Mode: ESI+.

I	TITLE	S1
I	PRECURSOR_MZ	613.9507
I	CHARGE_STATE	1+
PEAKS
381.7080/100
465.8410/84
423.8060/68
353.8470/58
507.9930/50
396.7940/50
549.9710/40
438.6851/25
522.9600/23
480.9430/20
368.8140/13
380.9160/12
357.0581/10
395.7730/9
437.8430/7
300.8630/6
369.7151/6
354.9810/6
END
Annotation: Reads as inorganic or metal-containing ion. Estimated probability 0.65. Elutes at 42.7 min.

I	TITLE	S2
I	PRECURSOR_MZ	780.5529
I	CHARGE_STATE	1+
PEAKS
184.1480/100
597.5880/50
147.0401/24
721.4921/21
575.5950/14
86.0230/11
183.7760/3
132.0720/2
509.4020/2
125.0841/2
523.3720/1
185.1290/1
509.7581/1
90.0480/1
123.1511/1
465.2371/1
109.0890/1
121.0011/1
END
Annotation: Tentative composition C44H79NO8P+. Much of the strong signal is not assigned to this ion. Elutes at 42.7 min.

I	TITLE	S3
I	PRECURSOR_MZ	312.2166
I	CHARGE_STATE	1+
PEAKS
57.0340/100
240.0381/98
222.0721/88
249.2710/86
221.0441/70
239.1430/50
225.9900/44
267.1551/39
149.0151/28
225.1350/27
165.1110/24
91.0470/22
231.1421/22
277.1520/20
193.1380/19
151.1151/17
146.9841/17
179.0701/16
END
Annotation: Tentative composition C17H30NO4+. Much of the strong signal is not assigned to this ion. Elutes at 42.7 min.

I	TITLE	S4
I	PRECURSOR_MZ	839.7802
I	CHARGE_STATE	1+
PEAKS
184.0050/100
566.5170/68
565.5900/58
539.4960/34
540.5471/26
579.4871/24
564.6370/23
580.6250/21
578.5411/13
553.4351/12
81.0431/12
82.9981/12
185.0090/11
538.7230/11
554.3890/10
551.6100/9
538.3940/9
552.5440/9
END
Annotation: Tentative composition C51H103N2O6+. Another ion of the same compound would help confirm this. Elutes at 42.7 min.

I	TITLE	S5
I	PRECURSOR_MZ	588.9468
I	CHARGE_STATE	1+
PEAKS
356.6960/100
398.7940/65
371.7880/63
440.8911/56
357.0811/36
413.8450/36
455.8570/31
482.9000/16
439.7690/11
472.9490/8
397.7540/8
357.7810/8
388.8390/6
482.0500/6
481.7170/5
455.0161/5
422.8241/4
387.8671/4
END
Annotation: Reads as inorganic or metal-containing ion. Estimated probability 0.65. Elutes at 42.8 min.

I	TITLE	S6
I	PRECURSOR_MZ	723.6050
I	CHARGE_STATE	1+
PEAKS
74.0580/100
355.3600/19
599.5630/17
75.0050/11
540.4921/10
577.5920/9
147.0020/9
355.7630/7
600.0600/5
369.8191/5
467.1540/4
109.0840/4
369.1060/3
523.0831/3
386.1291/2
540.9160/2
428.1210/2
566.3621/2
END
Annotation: The ion is C49H80NaO2+. Another ion of the same compound would help confirm this. Much of the strong signal is not assigned to this ion. Elutes at 42.8 min.

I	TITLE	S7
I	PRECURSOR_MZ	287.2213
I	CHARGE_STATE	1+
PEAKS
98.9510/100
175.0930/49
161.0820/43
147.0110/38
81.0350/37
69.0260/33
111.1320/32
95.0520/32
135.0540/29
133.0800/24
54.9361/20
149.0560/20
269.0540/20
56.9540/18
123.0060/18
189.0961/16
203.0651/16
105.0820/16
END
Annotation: Unknown. Elutes at 42.8 min.

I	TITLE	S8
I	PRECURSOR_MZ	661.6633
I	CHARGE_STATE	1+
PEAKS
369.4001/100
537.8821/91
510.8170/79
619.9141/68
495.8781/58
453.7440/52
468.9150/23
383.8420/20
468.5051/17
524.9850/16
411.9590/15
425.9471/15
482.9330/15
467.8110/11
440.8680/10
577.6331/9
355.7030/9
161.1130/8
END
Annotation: Reads as inorganic or metal-containing ion. Estimated probability 0.65. Elutes at 42.8 min.

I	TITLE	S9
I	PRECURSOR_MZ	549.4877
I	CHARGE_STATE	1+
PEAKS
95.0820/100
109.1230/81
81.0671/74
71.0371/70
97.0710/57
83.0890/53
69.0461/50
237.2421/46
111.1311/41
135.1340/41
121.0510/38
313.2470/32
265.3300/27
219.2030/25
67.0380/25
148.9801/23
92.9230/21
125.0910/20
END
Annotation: Tentative composition C35H65O4+. Elutes at 42.8 min.

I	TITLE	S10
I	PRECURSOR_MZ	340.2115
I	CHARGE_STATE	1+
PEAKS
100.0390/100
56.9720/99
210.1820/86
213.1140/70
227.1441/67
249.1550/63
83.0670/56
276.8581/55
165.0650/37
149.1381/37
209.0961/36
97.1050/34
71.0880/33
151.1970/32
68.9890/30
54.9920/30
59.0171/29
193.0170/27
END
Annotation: Tentative composition C18H30NO5+. Elutes at 42.8 min.

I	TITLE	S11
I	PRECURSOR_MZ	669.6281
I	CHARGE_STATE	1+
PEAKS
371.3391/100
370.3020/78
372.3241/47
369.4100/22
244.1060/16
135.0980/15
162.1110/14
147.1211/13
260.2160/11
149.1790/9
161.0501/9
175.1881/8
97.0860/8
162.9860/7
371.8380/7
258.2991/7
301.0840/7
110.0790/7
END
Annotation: Tentative composition C44H81N2O2+. Another ion of the same compound would help confirm this. Elutes at 42.8 min.

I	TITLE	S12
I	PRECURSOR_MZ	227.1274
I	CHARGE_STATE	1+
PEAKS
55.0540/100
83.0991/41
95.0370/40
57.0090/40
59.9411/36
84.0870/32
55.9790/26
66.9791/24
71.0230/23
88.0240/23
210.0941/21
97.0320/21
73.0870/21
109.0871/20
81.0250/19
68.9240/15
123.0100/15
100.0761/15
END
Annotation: The ion is C12H19O4+. This scan alone may not settle the call. Much of the strong signal is not assigned to this ion. Elutes at 42.8 min.

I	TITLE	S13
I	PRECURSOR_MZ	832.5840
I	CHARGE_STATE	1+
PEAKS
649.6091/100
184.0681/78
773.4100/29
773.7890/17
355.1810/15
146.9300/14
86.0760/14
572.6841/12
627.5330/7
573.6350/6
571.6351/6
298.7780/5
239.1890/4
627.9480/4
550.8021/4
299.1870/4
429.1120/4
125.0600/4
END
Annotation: Tentative composition C48H83NO8P+. Much of the strong signal is not assigned to this ion. Elutes at 42.8 min.

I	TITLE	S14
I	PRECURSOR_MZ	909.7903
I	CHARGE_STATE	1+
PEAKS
315.2680/100 = C22H35O+
577.5580/35
653.6230/29 = C45H81O2+
627.6270/24 = C40H83O4+
203.1820/22
297.2981/21
313.2410/19
371.3820/19
339.2320/17 = C23H31O2+
95.0310/15
217.2160/13 = C13H29O2+
133.1141/12
135.0160/11
81.0570/9
305.9380/9
93.0481/8
387.2771/8
83.0281/8
END
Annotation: Tentative composition C59H105O6+. Estimated probability 0.81. Elutes at 42.8 min.

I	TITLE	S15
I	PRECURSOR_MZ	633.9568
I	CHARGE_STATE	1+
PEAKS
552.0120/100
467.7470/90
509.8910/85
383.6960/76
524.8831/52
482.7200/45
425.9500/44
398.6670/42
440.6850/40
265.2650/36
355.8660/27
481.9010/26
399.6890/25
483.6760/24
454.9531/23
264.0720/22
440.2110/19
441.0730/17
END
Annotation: Reads as inorganic or metal-containing ion. Estimated probability 0.65. Elutes at 42.9 min.

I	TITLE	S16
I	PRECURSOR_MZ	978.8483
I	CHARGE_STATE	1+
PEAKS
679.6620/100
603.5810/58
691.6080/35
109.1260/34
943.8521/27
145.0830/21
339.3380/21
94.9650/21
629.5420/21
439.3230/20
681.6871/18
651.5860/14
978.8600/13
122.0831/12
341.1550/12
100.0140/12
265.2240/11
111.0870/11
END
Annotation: The ion is C63H112NO6+. Elutes at 42.9 min.

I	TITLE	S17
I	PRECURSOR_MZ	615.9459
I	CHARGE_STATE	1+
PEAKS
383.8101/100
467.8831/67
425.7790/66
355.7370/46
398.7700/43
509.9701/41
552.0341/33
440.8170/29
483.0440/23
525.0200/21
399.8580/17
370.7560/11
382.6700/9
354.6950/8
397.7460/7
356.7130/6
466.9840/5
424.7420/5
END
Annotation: Reads as inorganic or metal-containing ion. Estimated probability 0.65. Elutes at 42.9 min.

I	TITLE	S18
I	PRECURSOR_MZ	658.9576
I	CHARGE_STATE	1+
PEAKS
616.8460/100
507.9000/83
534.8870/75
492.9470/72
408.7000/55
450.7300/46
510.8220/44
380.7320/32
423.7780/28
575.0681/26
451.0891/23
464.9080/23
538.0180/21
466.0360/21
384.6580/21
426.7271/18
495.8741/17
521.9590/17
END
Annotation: Reads as inorganic or metal-containing ion. Estimated probability 0.65. Elutes at 42.9 min.

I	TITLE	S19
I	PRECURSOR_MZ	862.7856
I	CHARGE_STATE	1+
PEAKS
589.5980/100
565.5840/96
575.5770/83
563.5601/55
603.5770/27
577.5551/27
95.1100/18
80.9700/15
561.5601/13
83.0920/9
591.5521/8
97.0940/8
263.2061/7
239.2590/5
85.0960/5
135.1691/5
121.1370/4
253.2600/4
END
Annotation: Tentative composition C54H104NO6+. Elutes at 42.9 min.

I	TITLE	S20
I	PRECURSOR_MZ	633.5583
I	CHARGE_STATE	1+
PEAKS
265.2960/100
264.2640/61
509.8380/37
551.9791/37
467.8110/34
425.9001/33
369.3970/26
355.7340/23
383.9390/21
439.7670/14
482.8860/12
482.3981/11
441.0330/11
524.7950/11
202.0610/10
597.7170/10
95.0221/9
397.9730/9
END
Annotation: Tentative composition C42H74NaO2+. Another ion of the same compound would help confirm this. Much of the strong signal is not assigned to this ion. Elutes at 42.9 min.

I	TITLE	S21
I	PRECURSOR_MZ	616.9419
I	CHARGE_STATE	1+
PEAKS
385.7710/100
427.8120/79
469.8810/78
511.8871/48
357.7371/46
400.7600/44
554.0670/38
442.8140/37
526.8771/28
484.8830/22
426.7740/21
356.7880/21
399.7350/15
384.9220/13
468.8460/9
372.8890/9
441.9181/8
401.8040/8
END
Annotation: Reads as inorganic or metal-containing ion. Estimated probability 0.65. Elutes at 42.9 min.

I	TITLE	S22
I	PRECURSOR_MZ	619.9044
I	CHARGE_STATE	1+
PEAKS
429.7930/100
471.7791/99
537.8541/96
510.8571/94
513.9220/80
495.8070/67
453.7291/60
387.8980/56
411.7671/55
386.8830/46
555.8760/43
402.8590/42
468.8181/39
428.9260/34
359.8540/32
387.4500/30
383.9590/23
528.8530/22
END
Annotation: Reads as inorganic or metal-containing ion. Estimated probability 0.65. Elutes at 42.9 min.

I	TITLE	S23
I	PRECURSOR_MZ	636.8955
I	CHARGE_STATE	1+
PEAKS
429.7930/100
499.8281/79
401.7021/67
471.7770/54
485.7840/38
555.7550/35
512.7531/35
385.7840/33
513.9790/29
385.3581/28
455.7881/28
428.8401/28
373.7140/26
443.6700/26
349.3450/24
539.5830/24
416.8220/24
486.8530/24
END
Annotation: Reads as inorganic or metal-containing ion. Estimated probability 0.65. Elutes at 42.9 min.

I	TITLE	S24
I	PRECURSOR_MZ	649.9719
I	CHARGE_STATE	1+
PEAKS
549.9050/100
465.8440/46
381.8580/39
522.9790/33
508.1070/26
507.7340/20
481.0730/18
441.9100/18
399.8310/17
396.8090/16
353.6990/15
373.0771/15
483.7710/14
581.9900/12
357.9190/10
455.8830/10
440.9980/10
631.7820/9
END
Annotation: Reads as inorganic or metal-containing ion. Estimated probability 0.65. Elutes at 42.9 min.

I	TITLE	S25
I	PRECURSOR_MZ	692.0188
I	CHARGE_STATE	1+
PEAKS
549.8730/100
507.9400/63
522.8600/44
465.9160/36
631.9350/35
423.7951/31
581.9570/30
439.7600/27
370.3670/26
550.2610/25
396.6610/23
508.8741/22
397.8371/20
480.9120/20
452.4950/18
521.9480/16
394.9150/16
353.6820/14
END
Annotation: Reads as inorganic or metal-containing ion. Estimated probability 0.65. Elutes at 42.9 min.

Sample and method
Sample origin: Homo sapiens
Instrument: Orbitrap Eclipse
Study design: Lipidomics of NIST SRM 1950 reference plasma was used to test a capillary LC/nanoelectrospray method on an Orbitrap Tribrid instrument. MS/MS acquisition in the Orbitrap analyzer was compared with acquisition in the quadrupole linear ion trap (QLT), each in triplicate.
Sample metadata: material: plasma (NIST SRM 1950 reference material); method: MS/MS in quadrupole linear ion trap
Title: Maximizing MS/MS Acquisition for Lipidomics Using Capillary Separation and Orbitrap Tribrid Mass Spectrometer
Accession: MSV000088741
